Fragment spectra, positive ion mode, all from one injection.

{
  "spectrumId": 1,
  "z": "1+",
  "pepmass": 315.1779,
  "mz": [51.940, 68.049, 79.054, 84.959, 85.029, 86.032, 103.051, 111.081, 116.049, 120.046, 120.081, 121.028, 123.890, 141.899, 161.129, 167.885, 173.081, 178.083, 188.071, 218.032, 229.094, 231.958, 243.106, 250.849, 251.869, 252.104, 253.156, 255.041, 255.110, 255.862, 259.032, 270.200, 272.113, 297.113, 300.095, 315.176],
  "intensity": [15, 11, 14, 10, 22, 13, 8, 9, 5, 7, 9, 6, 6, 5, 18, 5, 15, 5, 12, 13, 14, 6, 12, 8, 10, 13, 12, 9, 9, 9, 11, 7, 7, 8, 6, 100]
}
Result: Small ions: 120.081 C8H10N+, 116.049 C8H6N+, 79.054 C6H7+, 68.049 C4H6N+. Commonly read as 120.081 (phenylalanine immonium), though other structures fit.

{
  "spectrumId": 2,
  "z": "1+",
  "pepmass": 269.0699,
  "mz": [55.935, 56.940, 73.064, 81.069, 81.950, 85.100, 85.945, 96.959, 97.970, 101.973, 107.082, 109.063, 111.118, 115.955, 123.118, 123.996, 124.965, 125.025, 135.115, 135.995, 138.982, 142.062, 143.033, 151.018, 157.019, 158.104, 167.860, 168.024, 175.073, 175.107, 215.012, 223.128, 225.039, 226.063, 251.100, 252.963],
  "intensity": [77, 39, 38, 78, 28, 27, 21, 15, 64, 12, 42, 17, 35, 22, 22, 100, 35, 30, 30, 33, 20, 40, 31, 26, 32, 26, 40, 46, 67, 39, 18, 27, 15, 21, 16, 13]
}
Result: Losses from the precursor: HNCO to 226.063.

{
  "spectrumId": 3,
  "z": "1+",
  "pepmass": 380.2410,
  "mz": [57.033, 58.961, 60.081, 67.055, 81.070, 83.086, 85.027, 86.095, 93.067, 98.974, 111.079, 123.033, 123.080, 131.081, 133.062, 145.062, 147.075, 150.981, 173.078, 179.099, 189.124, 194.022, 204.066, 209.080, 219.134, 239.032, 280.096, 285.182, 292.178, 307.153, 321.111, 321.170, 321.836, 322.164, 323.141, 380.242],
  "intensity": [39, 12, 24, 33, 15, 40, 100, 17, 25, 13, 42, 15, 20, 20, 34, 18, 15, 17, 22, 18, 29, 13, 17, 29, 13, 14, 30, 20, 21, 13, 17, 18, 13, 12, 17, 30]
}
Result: Small ions: 131.081 C5H11N2O2+, 123.080 C8H11O+, 83.086 C6H11+, 67.055 C5H7+, 60.081 C3H10N+.

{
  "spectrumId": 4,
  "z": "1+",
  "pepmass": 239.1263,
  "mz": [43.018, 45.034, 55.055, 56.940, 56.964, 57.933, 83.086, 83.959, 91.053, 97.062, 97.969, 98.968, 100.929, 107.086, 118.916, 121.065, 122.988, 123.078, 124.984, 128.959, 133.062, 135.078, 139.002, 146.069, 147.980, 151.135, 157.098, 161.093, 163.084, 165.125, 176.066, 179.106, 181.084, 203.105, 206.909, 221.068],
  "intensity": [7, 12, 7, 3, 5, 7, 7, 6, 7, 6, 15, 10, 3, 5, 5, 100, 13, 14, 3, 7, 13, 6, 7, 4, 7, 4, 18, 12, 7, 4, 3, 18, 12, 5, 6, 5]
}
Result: Losses from the precursor: C2H4O2 to 179.106. Small ions: 121.065 C8H9O+, 83.086 C6H11+, 55.055 C4H7+, 45.034 C2H5O+, 43.018 C2H3O+.

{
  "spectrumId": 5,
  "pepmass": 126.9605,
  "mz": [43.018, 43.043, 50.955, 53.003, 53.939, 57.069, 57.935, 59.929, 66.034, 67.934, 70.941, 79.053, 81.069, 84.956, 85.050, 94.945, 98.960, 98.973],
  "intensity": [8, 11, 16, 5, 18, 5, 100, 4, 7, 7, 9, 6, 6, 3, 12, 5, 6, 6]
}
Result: Likely inorganic or metal-containing ion.

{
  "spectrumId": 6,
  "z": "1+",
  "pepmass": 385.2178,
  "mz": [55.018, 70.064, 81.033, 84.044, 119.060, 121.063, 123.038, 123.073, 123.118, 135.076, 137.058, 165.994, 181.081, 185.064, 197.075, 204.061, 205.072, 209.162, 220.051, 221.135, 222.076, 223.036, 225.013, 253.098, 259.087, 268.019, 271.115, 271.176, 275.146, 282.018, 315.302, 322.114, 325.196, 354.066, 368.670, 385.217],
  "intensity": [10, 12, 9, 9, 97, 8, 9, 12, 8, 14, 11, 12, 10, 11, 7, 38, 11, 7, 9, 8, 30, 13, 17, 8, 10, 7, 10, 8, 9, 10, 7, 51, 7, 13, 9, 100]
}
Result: Small ions: 119.060 C7H7N2+, 84.044 C4H6NO+, 81.033 C5H5O+, 55.018 C3H3O+.

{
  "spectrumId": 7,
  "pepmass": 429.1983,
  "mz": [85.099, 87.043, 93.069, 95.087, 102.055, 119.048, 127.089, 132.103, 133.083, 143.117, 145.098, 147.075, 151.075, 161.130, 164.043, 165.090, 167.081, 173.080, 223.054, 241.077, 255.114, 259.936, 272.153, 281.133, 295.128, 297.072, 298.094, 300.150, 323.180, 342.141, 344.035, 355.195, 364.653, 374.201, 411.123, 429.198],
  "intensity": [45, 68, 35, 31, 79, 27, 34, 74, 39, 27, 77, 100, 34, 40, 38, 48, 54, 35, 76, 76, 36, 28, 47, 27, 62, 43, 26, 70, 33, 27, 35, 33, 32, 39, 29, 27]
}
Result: Small ions: 167.081 C8H11N2O2+, 151.075 C9H11O2+, 143.117 C7H15N2O+, 102.055 C4H8NO2+.

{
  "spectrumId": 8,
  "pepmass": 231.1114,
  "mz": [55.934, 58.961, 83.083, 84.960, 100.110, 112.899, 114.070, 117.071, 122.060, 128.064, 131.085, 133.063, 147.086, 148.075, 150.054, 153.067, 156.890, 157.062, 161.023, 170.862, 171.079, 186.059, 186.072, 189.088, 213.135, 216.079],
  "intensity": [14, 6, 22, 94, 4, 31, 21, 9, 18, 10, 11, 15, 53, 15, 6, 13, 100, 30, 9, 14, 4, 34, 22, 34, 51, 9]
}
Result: Small ions: 148.075 C9H10NO+, 122.060 C7H8NO+.

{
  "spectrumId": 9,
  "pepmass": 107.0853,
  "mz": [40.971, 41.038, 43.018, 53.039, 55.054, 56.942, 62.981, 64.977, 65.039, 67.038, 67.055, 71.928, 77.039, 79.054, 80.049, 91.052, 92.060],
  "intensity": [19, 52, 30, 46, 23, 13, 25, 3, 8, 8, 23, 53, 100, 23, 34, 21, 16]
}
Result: Tentative composition C8H11+.
Peak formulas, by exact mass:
  m/z 41.038 C3H5+ loss of C5H6
  m/z 53.039 C4H5+ loss of C4H6
  m/z 55.054 C4H7+ loss of C4H4
  m/z 65.039 C5H5+ loss of C3H6
  m/z 77.039 C6H5+ loss of C2H6
  m/z 79.054 C6H7+ loss of C2H4

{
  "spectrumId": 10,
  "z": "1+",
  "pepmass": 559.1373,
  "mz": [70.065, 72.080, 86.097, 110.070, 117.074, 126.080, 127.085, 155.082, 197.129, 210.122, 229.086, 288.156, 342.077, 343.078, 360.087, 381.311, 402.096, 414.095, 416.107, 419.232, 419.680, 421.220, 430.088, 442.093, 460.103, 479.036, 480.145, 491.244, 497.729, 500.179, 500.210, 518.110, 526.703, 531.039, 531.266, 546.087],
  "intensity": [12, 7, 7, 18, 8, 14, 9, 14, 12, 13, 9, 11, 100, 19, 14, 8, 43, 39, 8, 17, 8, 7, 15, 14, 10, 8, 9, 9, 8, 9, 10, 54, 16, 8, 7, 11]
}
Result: Small ions: 155.082 C7H11N2O2+, 70.065 C4H8N+.

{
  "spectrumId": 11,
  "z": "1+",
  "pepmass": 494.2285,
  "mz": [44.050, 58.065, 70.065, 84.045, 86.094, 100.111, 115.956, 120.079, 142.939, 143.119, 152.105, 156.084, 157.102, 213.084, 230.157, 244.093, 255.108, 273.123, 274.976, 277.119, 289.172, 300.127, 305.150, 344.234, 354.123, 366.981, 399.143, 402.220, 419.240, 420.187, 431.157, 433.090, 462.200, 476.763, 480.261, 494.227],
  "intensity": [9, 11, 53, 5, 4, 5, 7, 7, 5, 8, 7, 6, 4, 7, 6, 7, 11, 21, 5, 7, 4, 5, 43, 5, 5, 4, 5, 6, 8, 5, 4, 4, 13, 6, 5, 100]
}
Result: Small ions: 70.065 C4H8N+, 58.065 C3H8N+. Commonly read as 70.065 (proline immonium), though other structures fit.

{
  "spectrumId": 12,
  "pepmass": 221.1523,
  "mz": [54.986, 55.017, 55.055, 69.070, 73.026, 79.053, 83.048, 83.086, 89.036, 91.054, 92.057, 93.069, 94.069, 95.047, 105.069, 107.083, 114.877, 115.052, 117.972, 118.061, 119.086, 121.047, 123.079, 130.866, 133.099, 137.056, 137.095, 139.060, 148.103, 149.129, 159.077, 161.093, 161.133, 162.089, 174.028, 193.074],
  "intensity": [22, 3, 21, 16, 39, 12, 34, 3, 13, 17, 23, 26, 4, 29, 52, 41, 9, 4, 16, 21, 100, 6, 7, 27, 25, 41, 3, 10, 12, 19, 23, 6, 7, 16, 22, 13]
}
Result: Small ions: 91.054 C7H7+, 69.070 C5H9+, 55.055 C4H7+. Commonly read as 91.054 (benzyl or tropylium), though other structures fit.

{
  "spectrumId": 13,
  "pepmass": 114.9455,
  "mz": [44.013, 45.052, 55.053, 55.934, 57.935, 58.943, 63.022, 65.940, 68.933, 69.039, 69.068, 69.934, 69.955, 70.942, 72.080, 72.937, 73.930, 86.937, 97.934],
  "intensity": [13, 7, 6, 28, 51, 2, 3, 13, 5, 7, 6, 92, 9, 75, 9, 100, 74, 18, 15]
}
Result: Likely inorganic or metal-containing ion.

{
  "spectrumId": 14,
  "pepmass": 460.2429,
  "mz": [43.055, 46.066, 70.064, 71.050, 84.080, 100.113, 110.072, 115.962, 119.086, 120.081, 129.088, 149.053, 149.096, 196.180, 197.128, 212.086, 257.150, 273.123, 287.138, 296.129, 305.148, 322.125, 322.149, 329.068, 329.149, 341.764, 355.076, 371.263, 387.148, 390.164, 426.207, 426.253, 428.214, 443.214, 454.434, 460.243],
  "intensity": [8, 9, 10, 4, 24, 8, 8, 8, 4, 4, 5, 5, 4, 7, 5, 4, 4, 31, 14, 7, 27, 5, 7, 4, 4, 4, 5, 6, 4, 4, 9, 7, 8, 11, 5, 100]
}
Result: Small ions: 149.096 C10H13O+, 120.081 C8H10N+.

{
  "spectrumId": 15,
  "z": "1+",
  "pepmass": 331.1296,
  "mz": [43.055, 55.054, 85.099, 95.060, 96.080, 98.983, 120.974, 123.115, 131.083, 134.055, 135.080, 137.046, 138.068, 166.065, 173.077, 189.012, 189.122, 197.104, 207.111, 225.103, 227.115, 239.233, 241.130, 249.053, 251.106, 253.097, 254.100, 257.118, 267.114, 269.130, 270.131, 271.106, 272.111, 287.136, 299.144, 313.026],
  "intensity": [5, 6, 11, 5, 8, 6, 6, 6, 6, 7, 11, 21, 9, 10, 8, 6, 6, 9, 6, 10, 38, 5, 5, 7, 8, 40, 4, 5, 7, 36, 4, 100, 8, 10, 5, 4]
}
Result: Small ions: 137.046 C5H5N4O+, 135.080 C9H11O+, 95.060 C5H7N2+.

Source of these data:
Organism: Homo sapiens
Instrument: 6545 Q-TOF LC/MS
Study: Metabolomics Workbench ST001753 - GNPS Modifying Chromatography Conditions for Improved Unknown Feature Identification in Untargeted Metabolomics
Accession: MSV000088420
